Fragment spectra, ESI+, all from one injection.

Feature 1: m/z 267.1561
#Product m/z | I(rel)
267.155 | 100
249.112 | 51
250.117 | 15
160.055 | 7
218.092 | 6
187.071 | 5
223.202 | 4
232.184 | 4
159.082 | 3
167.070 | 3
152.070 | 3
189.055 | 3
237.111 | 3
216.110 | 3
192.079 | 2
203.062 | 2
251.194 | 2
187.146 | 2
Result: The ion is C13H24NaO4+. tR 171 s.

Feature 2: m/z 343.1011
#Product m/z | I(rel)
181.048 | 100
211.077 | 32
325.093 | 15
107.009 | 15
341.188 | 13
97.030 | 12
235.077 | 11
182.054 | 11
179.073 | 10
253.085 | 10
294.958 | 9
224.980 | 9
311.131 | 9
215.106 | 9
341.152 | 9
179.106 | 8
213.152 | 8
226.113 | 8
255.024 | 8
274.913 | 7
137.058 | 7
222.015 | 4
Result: Ion formula probably C15H19O9+. This scan alone may not settle the call. Confidence 0.79. tR 174 s.
Assigned peaks: 137.058 C8H9O2+ | 179.106 C11H15O2+ loss of C4H4O7 | 181.048 C9H9O4+ loss of C6H10O5 | 325.093 C15H17O8+ loss of H2O

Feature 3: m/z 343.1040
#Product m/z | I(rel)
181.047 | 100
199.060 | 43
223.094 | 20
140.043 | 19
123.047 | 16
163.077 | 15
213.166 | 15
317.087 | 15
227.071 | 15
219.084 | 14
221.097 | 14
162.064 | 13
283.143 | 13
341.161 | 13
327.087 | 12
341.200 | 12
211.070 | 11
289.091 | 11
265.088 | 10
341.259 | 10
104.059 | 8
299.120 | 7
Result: Ion formula probably C15H19O9+. This scan alone may not settle the call. Much of the strong signal is not assigned to this ion. tR 175 s.

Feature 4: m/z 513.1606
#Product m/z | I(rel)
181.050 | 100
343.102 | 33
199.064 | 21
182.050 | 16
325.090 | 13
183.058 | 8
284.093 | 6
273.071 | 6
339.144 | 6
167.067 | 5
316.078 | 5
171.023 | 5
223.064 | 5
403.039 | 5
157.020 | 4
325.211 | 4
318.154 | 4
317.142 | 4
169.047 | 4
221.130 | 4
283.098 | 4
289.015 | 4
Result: Ion C23H29O13+, likely [M+H]+ of C23H28O13; structure open. Likely class: Tannins. Confidence 0.85. tR 175 s.
Assigned peaks: 181.050 C9H9O4+ | 325.090 C15H17O8+ loss of C8H12O5 | 339.144 C17H23O7+ loss of C6H6O6 | 343.102 C15H19O9+ loss of C8H10O4
Structure candidates for C23H28O13 [M+H]+, most likely first: COc1cc(O)cc(OC)c1OC1OC(COC(=O)c2c(OC)cc(O)cc2OC)C(O)C(O)C1O, p=20% | COc1cc(C(=O)OCC2OC(Oc3cc(O)c(OC)c(OC)c3)C(O)C(O)C2O)cc(OC)c1O, p=12% | COc1cc(C(=O)OCC2OC(Oc3c(OC)cc(O)cc3OC)C(O)C(O)C2O)cc(OC)c1O, p=4% | not listed, p=64%

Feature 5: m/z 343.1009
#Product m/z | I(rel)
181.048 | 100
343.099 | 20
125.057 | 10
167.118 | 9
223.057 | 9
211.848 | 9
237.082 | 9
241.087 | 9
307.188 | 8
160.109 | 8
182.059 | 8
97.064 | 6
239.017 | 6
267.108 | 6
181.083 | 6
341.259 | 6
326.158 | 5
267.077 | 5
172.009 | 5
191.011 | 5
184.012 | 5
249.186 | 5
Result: The ion is C15H19O9+. This scan alone may not settle the call. tR 176 s.

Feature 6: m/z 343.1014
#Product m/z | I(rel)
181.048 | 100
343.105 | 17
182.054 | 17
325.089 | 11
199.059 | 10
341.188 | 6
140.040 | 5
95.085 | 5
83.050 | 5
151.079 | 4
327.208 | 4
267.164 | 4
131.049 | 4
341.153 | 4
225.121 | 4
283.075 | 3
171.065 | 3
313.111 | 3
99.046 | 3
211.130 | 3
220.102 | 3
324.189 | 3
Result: Ion C15H19O9+, likely [M+H]+ of C15H18O9; structure open. Confidence 0.70. tR 181 s.
Assigned peaks: 83.050 C5H7O+ | 95.085 C7H11+ | 181.048 C9H9O4+ loss of C6H10O5 | 199.059 C9H11O5+ loss of C6H8O4 | 343.105 C15H19O9+ precursor

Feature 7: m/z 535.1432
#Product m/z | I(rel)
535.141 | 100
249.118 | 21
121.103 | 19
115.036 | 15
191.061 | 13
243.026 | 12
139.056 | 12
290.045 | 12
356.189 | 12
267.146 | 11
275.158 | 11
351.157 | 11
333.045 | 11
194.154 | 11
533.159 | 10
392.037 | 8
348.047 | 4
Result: Ion formula probably C23H28NaO13+. Another ion of the same compound would help confirm this. tR 182 s.

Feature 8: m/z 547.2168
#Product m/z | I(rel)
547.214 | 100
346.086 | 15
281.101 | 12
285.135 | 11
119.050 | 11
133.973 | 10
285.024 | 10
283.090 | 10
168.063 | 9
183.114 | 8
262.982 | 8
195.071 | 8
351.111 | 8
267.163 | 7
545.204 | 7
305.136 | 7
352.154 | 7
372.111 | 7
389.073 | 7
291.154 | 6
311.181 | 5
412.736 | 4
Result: Ion formula probably C26H36NaO11+. Another ion of the same compound would help confirm this. Confidence 0.68. tR 188 s.
Assigned peaks: 285.135 C14H21O6+ | 291.154 C15H24NaO4+ | 305.136 C15H22NaO5+ | 547.214 C26H36NaO11+ precursor

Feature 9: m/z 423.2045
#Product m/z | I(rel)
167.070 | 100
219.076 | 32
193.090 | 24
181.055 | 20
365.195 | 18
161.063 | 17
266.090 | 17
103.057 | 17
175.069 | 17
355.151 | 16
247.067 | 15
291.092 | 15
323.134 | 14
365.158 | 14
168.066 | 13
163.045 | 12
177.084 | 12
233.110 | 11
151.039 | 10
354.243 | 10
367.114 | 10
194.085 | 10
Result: Ion formula probably C22H31O8+. This scan alone may not settle the call. Much of the strong signal is not assigned to this ion. tR 190 s.

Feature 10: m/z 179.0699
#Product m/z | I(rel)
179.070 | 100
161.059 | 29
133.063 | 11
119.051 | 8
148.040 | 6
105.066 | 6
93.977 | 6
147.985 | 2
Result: Ion C10H11O3+, likely [M+H]+ of C10H10O3; structure open. tR 191 s.

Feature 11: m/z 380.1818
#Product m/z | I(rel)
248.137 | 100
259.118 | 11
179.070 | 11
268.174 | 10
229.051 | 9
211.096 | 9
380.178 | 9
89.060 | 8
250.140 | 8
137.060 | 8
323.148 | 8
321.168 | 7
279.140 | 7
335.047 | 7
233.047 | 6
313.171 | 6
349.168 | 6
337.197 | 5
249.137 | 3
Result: Ion C18H26N3O6+, likely [M+H]+ of C18H25N3O6; structure open. This scan alone may not settle the call. Confidence 0.84. tR 192 s.
Assigned peaks: 89.060 C4H9O2+ | 137.060 C8H9O2+ | 179.070 C10H11O3+ | 211.096 C11H15O4+ loss of C7H11N3O2 | 259.118 C12H19O6+ loss of C6H7N3 | 323.148 C17H23O6+ loss of CH3N3 | 380.178 C18H26N3O6+ precursor
Structure candidates for C18H25N3O6 [M+H]+, most likely first: CCCCCC(=O)Cc1cnc2ccn(C3OC(CO)C(O)C3O)c(=O)n12, p=35% | not listed, p=65%

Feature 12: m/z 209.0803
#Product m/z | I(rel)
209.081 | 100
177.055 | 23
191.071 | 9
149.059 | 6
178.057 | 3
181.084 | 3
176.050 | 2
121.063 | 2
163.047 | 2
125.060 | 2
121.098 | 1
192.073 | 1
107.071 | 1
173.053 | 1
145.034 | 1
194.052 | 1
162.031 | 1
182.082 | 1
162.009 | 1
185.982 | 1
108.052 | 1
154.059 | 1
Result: Ion C11H13O4+, likely [M+H]+ of C11H12O4; structure open. This scan alone may not settle the call. Confidence 0.91. tR 194 s.
Assigned peaks: 125.060 C7H9O2+ loss of C4H4O2 | 149.059 C9H9O2+ loss of C2H4O2 | 177.055 C10H9O3+ loss of CH4O | 191.071 C11H11O3+ loss of H2O | 209.081 C11H13O4+ precursor
Structure candidates for C11H12O4 [M+H]+, most likely first: Sinapaldehyde, COc1cc(C=CC=O)cc(OC)c1O, p=13% | not listed, p=87%

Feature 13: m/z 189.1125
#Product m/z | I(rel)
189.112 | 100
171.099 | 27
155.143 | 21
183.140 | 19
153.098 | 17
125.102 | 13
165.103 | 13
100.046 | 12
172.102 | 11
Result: Ion formula probably C9H17O4+. tR 194 s.

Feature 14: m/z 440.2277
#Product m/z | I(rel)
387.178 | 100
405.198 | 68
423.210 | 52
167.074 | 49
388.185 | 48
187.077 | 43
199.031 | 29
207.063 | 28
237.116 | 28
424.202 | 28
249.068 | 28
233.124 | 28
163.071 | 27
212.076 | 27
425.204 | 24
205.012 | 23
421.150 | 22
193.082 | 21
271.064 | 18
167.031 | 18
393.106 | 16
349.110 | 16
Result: Ion formula probably C22H34NO8+. tR 196 s.

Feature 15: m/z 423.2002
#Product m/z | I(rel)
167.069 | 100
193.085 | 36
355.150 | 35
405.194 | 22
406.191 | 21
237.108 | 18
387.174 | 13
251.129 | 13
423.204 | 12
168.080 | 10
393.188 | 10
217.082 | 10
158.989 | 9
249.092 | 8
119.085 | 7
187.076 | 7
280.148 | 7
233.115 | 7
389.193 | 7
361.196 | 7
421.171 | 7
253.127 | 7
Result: Ion C22H31O8+, likely [M+H]+ of C22H30O8; structure open. Confidence 0.82. tR 197 s.
Assigned peaks: 119.085 C9H11+ | 167.069 C9H11O3+ | 187.076 C12H11O2+ | 193.085 C11H13O3+ | 233.115 C14H17O3+ loss of C8H14O5 | 251.129 C14H19O4+ loss of C8H12O4 | 253.127 C10H21O7+ loss of C12H10O | 393.188 C21H29O7+ loss of CH2O | 423.204 C22H31O8+ precursor
Structure candidates for C22H30O8 [M+H]+, most likely first: 5,5'-Dimethoxysecoisolariciresinol, COc1cc(CC(CO)C(CO)Cc2cc(OC)c(O)c(OC)c2)cc(OC)c1O, p=37% | not listed, p=63%

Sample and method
Organism or sample type: Homo sapiens
MS platform: maXis
Preparation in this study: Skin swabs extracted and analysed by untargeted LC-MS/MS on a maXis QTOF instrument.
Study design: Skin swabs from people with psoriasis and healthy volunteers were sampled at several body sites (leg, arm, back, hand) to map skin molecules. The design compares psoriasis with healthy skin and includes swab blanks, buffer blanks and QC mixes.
Clinical group: healthy
Material: skin swab
Dataset: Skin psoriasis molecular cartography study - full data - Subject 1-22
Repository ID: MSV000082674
